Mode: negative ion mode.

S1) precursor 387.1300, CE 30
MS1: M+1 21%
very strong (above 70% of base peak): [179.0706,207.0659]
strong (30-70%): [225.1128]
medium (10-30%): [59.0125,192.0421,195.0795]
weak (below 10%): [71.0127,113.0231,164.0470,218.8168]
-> Likely formula C17H24O10 ([M-H]-, ion C17H23O10-). RT 265 s.
Peak formulas, by exact mass: 225.1128 C12H17O4-; 207.0659 C11H11O4-; 195.0795 C14H11O-; 179.0706 C10H11O3-; 113.0231 C5H5O3-; 71.0127 C3H3O2-; 59.0125 C2H3O2-

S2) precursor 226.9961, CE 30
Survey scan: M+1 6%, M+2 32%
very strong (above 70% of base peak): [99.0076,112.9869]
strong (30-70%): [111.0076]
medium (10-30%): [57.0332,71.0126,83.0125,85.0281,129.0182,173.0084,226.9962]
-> Likely formula C6H9ClO7 ([M-H]-, ion C6H8ClO7-). RT 266 s.
Peak formulas, by exact mass: 226.9962 C6H8ClO7- precursor; 173.0084 C6H5O6-; 129.0182 C5H5O4-; 112.9869 C4HO4-; 111.0076 C5H3O3-; 99.0076 C4H3O3-; 85.0281 C4H5O2-; 83.0125 C4H3O2-; 71.0126 C3H3O2-; 57.0332 C3H5O-
Candidates, with the chance of each: O=C1OC(C(O)CO)C2(O)OC12O as [M+Cl]- (0.08); 5-[(1S)-1,2-dihydroxyethyl]-4-hydroperoxyoxolane-2,3-dione, O=C1OC(C(O)CO)C(OO)C1=O as [M+Cl]- (0.07); 5-[(1S)-1,2-dihydroxyethyl]-3,3-dihydroxyoxolane-2,4-dione, O=C1OC(C(O)CO)C(=O)C1(O)O as [M+Cl]- (0.06); O=C(O)C(O)C(O)C(Cl)C(O)C(=O)O as [M-H]- (in silico) (0.04); other (0.75)

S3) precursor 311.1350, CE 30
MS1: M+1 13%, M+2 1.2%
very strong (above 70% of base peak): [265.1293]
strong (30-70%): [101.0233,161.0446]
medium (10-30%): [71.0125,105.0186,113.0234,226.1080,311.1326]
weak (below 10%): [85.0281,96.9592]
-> Best ion formula, uncertain: C12H23O9-. A better scan would help confirm this. RT 266 s.
Peak formulas, by exact mass: 311.1326 C12H23O9- precursor; 161.0446 C6H9O5-; 113.0234 C5H5O3-; 105.0186 C3H5O4-; 101.0233 C4H5O3-; 85.0281 C4H5O2-; 71.0125 C3H3O2-

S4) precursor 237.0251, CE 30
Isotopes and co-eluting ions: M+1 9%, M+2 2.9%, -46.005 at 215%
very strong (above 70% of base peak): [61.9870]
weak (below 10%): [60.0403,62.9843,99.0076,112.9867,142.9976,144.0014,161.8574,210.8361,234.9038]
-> Reads as inorganic or metal-containing ion. RT 267 s.

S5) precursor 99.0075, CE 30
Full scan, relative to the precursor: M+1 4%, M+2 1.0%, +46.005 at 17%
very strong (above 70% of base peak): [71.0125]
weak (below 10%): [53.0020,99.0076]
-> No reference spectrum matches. No confident formula. Neutral losses: CO to 71.0125. Small ions: 71.0125 C3H3O2-. RT 268 s.

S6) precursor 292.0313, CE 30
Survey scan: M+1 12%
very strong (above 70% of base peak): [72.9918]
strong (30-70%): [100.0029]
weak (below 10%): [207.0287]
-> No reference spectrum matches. No confident formula. Small ions: 100.0029 C3H2NO3-, 72.9918 C2HO3-. RT 268 s.

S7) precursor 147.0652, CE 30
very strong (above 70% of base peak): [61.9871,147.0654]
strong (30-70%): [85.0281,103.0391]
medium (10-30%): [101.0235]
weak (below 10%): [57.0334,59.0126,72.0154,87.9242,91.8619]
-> The ion is C6H11O4-. The spectrum may be mixed. RT 268 s.
Peak formulas, by exact mass: 147.0654 C6H11O4- precursor; 103.0391 C4H7O3-; 101.0235 C4H5O3-; 85.0281 C4H5O2-; 59.0126 C2H3O2-; 57.0334 C3H5O-

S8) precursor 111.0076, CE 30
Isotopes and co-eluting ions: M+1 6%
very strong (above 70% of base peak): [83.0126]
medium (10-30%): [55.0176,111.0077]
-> Likely formula C5H4O3 ([M-H]-, ion C5H3O3-). A better scan would help confirm this. RT 268 s.
Peak formulas, by exact mass: 111.0077 C5H3O3- precursor; 83.0126 C4H3O2-; 55.0176 C3H3O-

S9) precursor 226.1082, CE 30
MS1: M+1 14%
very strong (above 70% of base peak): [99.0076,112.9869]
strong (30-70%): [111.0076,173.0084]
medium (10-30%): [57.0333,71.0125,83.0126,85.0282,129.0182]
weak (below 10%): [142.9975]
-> The ion is C11H16NO4-. A better scan would help confirm this. RT 269 s.
Peak formulas, by exact mass: 129.0182 C5H5O4-; 112.9869 C4HO4-; 111.0076 C5H3O3-; 99.0076 C4H3O3-; 85.0282 C4H5O2-; 83.0126 C4H3O2-; 71.0125 C3H3O2-; 57.0333 C3H5O-

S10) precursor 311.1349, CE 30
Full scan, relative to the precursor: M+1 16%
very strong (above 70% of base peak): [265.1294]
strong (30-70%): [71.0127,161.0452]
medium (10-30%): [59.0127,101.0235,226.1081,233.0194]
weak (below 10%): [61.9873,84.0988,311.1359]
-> The ion is C12H23O9-. RT 270 s.

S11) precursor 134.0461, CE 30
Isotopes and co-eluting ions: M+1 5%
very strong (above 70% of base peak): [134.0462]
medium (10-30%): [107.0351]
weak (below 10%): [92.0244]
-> Likely formula C5H5N5 ([M-H]-, ion C5H4N5-). A better scan would help confirm this. RT 271 s.
Peak formulas, by exact mass: 134.0462 C5H4N5- precursor; 107.0351 C4H3N4-; 92.0244 C4H2N3-
Candidates for C5H5N5 [M-H]-, with the chance of each: Adenine, Nc1nc[nH]c2ncnc1-2 (0.29); 1H-Pyrazolo[3,4-d]pyrimidin-4-amine, Nc1ncnc2[nH]ncc12 (0.06); other (0.65)

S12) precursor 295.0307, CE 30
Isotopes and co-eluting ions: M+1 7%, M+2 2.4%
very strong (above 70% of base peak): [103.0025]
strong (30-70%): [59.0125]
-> Best ion formula, uncertain: C9H11O11-. A better scan would help confirm this. RT 271 s.
Peak formulas, by exact mass: 103.0025 C3H3O4-; 59.0125 C2H3O2-
Candidates for C9H12O11 [M-H]-, with the chance of each: O=COC1OC(OC(C(=O)O)C(=O)O)C(O)C(O)C1O (0.17); O=C1OC(O)(CO)C(=O)OC(O)(CO)C(=O)OC1CO (0.07); other (0.76)

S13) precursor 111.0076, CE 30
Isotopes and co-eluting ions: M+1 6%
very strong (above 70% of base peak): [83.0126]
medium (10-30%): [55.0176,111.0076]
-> Likely formula C5H4O3 ([M-H]-, ion C5H3O3-). A better scan would help confirm this. RT 272 s.
Peak formulas, by exact mass: 111.0076 C5H3O3- precursor; 83.0126 C4H3O2-; 55.0176 C3H3O-

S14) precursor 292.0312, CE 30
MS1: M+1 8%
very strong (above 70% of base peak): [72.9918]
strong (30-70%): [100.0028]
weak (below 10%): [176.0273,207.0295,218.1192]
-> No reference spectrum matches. Formula candidates: C10H14NO5S2- (78% of fragment height). Small ions: 100.0028 C3H2NO3-, 72.9918 C2HO3-. RT 272 s.

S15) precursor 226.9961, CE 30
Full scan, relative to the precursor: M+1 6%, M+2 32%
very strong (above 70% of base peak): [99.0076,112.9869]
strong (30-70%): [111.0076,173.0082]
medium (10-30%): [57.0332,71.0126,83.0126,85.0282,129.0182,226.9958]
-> Likely formula C6H9ClO7 ([M-H]-, ion C6H8ClO7-). RT 272 s.
Peak formulas, by exact mass: 226.9958 C6H8ClO7- precursor; 173.0082 C6H5O6-; 129.0182 C5H5O4-; 112.9869 C4HO4-; 111.0076 C5H3O3-; 99.0076 C4H3O3-; 85.0282 C4H5O2-; 83.0126 C4H3O2-; 71.0126 C3H3O2-; 57.0332 C3H5O-
Candidates, with the chance of each: O=C1OC(C(O)CO)C2(O)OC12O as [M+Cl]- (0.08); 5-[(1S)-1,2-dihydroxyethyl]-4-hydroperoxyoxolane-2,3-dione, O=C1OC(C(O)CO)C(OO)C1=O as [M+Cl]- (0.07); 5-[(1S)-1,2-dihydroxyethyl]-3,3-dihydroxyoxolane-2,4-dione, O=C1OC(C(O)CO)C(=O)C1(O)O as [M+Cl]- (0.06); O=C(O)C(O)C(O)C(Cl)C(O)C(=O)O as [M-H]- (in silico) (0.04); other (0.75)

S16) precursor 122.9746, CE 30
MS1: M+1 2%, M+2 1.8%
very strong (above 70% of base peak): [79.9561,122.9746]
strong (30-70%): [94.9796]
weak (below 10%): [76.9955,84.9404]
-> Reads as inorganic or metal-containing ion. RT 272 s.

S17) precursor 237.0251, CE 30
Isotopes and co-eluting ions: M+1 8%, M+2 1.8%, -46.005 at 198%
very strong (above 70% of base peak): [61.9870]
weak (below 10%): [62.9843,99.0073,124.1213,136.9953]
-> Reads as inorganic or metal-containing ion. RT 275 s.

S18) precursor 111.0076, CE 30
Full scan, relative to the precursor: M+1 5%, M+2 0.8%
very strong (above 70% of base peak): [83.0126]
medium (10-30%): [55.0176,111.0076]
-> Likely formula C5H4O3 ([M-H]-, ion C5H3O3-). A better scan would help confirm this. RT 275 s.
Peak formulas, by exact mass: 111.0076 C5H3O3- precursor; 83.0126 C4H3O2-; 55.0176 C3H3O-
Candidates for C5H4O3 [M-H]-, with the chance of each: 3-hydroxy-2H-pyran-2-one, O=c1occcc1O (0.26); 3-Hydroxy-4H-pyran-4-one, O=c1ccocc1O (0.05); other (0.69)

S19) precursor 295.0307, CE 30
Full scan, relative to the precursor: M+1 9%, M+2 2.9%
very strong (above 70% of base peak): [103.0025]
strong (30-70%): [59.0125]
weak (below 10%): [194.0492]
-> Best ion formula, uncertain: C9H11O11-. A better scan would help confirm this. RT 275 s.
Peak formulas, by exact mass: 103.0025 C3H3O4-; 59.0125 C2H3O2-
Candidates for C9H12O11 [M-H]-, with the chance of each: O=COC1OC(OC(C(=O)O)C(=O)O)C(O)C(O)C1O (0.17); O=C1OC(O)(CO)C(=O)OC(O)(CO)C(=O)OC1CO (0.07); other (0.76)

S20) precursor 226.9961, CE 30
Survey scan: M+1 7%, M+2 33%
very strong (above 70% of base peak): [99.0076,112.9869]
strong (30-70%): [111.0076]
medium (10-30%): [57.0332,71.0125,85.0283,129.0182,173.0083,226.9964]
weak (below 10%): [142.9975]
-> Likely formula C6H9ClO7 ([M-H]-, ion C6H8ClO7-). RT 275 s.
Peak formulas, by exact mass: 226.9964 C6H8ClO7- precursor; 173.0083 C6H5O6-; 142.9975 C5H3O5-; 129.0182 C5H5O4-; 112.9869 C4HO4-; 111.0076 C5H3O3-; 99.0076 C4H3O3-; 85.0283 C4H5O2-; 71.0125 C3H3O2-; 57.0332 C3H5O-
Candidates, with the chance of each: O=C1OC(C(O)CO)C2(O)OC12O as [M+Cl]- (0.08); 5-[(1S)-1,2-dihydroxyethyl]-4-hydroperoxyoxolane-2,3-dione, O=C1OC(C(O)CO)C(OO)C1=O as [M+Cl]- (0.07); 5-[(1S)-1,2-dihydroxyethyl]-3,3-dihydroxyoxolane-2,4-dione, O=C1OC(C(O)CO)C(=O)C1(O)O as [M+Cl]- (0.06); O=C(O)C(O)C(O)C(Cl)C(O)C(=O)O as [M-H]- (in silico) (0.04); other (0.75)

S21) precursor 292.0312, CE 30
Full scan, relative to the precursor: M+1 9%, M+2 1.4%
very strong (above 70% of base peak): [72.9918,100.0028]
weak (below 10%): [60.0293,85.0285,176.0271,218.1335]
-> Likely magnesium adduct ion: MgC11H10NO7-. RT 276 s.

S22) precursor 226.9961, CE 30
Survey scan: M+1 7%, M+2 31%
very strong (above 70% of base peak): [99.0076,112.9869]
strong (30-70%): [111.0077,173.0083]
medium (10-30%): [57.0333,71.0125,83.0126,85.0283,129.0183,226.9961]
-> Likely formula C6H9ClO7 ([M-H]-, ion C6H8ClO7-). RT 279 s.
Peak formulas, by exact mass: 226.9961 C6H8ClO7- precursor; 173.0083 C6H5O6-; 129.0183 C5H5O4-; 112.9869 C4HO4-; 111.0077 C5H3O3-; 99.0076 C4H3O3-; 85.0283 C4H5O2-; 83.0126 C4H3O2-; 71.0125 C3H3O2-; 57.0333 C3H5O-
Candidates, with the chance of each: O=C1OC(C(O)CO)C2(O)OC12O as [M+Cl]- (0.08); 5-[(1S)-1,2-dihydroxyethyl]-4-hydroperoxyoxolane-2,3-dione, O=C1OC(C(O)CO)C(OO)C1=O as [M+Cl]- (0.07); 5-[(1S)-1,2-dihydroxyethyl]-3,3-dihydroxyoxolane-2,4-dione, O=C1OC(C(O)CO)C(=O)C1(O)O as [M+Cl]- (0.06); O=C(O)C(O)C(O)C(Cl)C(O)C(=O)O as [M-H]- (in silico) (0.04); other (0.75)

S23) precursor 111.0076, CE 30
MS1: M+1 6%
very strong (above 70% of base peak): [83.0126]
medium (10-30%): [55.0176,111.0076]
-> Likely formula C5H4O3 ([M-H]-, ion C5H3O3-). A better scan would help confirm this. RT 279 s.
Peak formulas, by exact mass: 111.0076 C5H3O3- precursor; 83.0126 C4H3O2-; 55.0176 C3H3O-
Candidates for C5H4O3 [M-H]-, with the chance of each: 3-hydroxy-2H-pyran-2-one, O=c1occcc1O (0.26); 3-Hydroxy-4H-pyran-4-one, O=c1ccocc1O (0.05); other (0.69)

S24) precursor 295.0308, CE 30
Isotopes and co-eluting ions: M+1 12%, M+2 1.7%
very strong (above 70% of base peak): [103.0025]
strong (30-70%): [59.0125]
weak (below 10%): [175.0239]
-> Best ion formula, uncertain: C9H11O11-. A better scan would help confirm this. RT 279 s.
Peak formulas, by exact mass: 103.0025 C3H3O4-; 59.0125 C2H3O2-
Candidates for C9H12O11 [M-H]-, with the chance of each: O=COC1OC(OC(C(=O)O)C(=O)O)C(O)C(O)C1O (0.17); O=C1OC(O)(CO)C(=O)OC(O)(CO)C(=O)OC1CO (0.07); other (0.76)

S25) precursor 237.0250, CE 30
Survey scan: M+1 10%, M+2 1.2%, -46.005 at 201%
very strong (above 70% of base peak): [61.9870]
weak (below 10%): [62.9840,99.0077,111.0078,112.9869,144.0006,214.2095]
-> Reads as inorganic or metal-containing ion. RT 279 s.

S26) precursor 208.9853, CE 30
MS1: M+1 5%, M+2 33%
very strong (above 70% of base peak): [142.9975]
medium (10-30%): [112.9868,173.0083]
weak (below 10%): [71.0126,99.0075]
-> Tentatively Dehydroascorbic acid, O=C1OC(C(O)CO)C(=O)C1=O (C6H6O6, [M+Cl]-). RT 280 s.
Peak formulas, by exact mass: 173.0083 C6H5O6-; 142.9975 C5H3O5-; 112.9868 C4HO4-; 99.0075 C4H3O3-
Candidates for C6H6O6 [M+Cl]-, with the chance of each: Dehydroascorbic acid, O=C1OC(C(O)CO)C(=O)C1=O (0.53); other (0.47)

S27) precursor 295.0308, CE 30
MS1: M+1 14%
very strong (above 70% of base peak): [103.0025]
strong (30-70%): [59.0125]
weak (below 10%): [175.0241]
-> Best ion formula, uncertain: C9H11O11-. A better scan would help confirm this. RT 282 s.
Peak formulas, by exact mass: 103.0025 C3H3O4-; 59.0125 C2H3O2-
Candidates for C9H12O11 [M-H]-, with the chance of each: O=COC1OC(OC(C(=O)O)C(=O)O)C(O)C(O)C1O (0.17); O=C1OC(O)(CO)C(=O)OC(O)(CO)C(=O)OC1CO (0.07); other (0.76)

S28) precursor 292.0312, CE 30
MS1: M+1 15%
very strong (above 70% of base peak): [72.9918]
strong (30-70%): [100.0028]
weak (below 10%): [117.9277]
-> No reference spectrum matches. Formula candidates: C9H10NO10- (68% of fragment height). If right, neutral C9H11NO10, [M-H]-. Under C9H10NO10-: assigned ions: 100.0028 C3H2NO3-, 72.9918 C2HO3-. RT 282 s.

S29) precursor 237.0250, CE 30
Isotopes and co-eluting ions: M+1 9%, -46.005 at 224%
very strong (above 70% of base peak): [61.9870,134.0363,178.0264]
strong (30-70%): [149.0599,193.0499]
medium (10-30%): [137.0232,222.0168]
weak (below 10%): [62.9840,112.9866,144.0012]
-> The ion is C7H9O9-. This ion alone may not settle the call. Some main peaks are unassigned, so the spectrum may be mixed. RT 283 s.

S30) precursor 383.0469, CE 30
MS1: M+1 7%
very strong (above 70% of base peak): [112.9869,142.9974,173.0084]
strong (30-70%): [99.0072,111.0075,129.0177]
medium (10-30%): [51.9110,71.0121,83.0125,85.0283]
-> Best ion formula, uncertain: C12H15O14-. RT 284 s.
Peak formulas, by exact mass: 173.0084 C6H5O6-; 142.9974 C5H3O5-; 129.0177 C5H5O4-; 112.9869 C4HO4-; 111.0075 C5H3O3-; 99.0072 C4H3O3-; 85.0283 C4H5O2-; 83.0125 C4H3O2-; 71.0121 C3H3O2-
Candidates for C6H8O7 [2M-H]-, with the chance of each: 5-[(1S)-1,2-dihydroxyethyl]-3,4,5-trihydroxyfuran-2-one, O=C1OC(O)(C(O)CO)C(O)=C1O (0.19); 5-[(1S)-1,2-dihydroxyethyl]-3,3-dihydroxyoxolane-2,4-dione, O=C1OC(C(O)CO)C(=O)C1(O)O (0.15); 1-(hydroxymethyl)ethane-1,1,2-tricarboxylic acid, O=C(O)CC(CO)(C(=O)O)C(=O)O (0.05); other (0.61)

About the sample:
Sample origin: Arabidopsis thaliana
Acquired on: Thermo Q Exactive HF hybrid Orbitrap
Method: HILIC amide, negative mode
Material: plant tissue
Data set: Arabidopsis Nit1 knockout metabolomics
